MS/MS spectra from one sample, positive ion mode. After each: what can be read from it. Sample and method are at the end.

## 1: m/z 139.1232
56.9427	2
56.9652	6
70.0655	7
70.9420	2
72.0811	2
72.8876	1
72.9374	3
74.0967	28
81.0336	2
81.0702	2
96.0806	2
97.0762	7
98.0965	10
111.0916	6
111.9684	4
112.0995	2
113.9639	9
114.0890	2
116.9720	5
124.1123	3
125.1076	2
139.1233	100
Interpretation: Tentative composition C8H15N2+. This spectrum alone may not be enough to confirm it. Eluted at 226 s.
Assigned peaks: 70.0655 C4H8N+ loss of C4H7N; 72.0811 C4H10N+ loss of C4H5N; 74.0967 C4H12N+ loss of C4H3N; 81.0702 C6H9+ loss of C2H6N2; 96.0806 C6H10N+ loss of C2H5N; 97.0762 C5H9N2+ loss of C3H6; 98.0965 C6H12N+ loss of C2H3N; 111.0916 C6H11N2+ loss of C2H4; 125.1076 C7H13N2+ loss of CH2; 139.1233 precursor

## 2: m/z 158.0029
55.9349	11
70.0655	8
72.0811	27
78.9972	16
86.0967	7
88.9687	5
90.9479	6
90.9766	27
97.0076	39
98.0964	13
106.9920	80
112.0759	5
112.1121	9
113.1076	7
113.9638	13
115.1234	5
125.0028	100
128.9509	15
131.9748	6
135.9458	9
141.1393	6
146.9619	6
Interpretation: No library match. Formula: undetermined. Eluted at 227 s.

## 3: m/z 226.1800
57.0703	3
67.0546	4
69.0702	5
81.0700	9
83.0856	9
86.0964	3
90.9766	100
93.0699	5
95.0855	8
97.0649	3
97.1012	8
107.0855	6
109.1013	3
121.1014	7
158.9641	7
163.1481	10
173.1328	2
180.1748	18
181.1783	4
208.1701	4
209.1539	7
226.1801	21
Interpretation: Tentative composition C13H24NO2+. Much of the strong signal is not assigned to this ion. Eluted at 228 s.

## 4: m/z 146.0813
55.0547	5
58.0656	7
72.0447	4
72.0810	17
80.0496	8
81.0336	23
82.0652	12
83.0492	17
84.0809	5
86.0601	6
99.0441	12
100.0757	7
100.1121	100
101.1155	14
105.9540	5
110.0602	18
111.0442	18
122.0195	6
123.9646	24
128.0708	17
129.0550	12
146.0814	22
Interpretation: Tentative composition C6H12NO3+. Eluted at 228 s.
Assigned peaks: 55.0547 C4H7+ loss of C2H5NO3; 58.0656 C3H8N+ loss of C3H4O3; 72.0447 C3H6NO+ loss of C3H6O2; 72.0810 C4H10N+ loss of C2H2O3; 80.0496 C5H6N+ loss of CH6O3; 81.0336 C5H5O+ loss of CH7NO2; 82.0652 C5H8N+ loss of CH2O2 + H2O; 83.0492 C5H7O+ loss of CH5NO2; 84.0809 C5H10N+ loss of CH2O3; 86.0601 C4H8NO+ loss of C2H4O2; 99.0441 C5H7O2+ loss of CH5NO; 100.0757 C5H10NO+ loss of CH2O2; 110.0602 C6H8NO+ loss of 2 H2O; 111.0442 C6H7O2+ loss of H2O + NH3; 128.0708 C6H10NO2+ loss of H2O; 129.0550 C6H9O3+ loss of NH3; 146.0814 precursor

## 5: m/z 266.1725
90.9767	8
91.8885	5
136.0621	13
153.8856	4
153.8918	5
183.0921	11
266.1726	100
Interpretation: Composition C13H25NNaO3+; not identified further. Another ion of the same compound would help confirm this. Eluted at 229 s.

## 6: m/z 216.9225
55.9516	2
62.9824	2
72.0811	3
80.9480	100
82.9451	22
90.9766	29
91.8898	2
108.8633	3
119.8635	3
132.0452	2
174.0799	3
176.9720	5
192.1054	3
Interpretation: Likely salt cluster ion: C2O2ClF3Na3+. Eluted at 234 s.

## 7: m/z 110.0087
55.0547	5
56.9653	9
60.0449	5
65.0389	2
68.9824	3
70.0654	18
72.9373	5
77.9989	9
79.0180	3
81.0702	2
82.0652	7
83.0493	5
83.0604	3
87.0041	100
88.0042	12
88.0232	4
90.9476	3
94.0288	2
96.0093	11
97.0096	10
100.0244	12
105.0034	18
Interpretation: Likely magnesium adduct ion: MgC3H4NO2+. Eluted at 236 s.

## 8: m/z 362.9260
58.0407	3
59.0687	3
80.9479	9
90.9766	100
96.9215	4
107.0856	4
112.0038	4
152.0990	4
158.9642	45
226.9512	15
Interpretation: Likely salt cluster ion: C5H5O10Na6+. Eluted at 241 s.

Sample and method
Organism or sample type: Prevotella copri
Mass spectrometer: Q Exactive
Preparation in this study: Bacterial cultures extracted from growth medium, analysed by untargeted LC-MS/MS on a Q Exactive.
Treatment: no bile acids (control)
Time: 0 h
Material: bacterial culture
Strain: G000157935 | Segatella copri DSM 18205
Study: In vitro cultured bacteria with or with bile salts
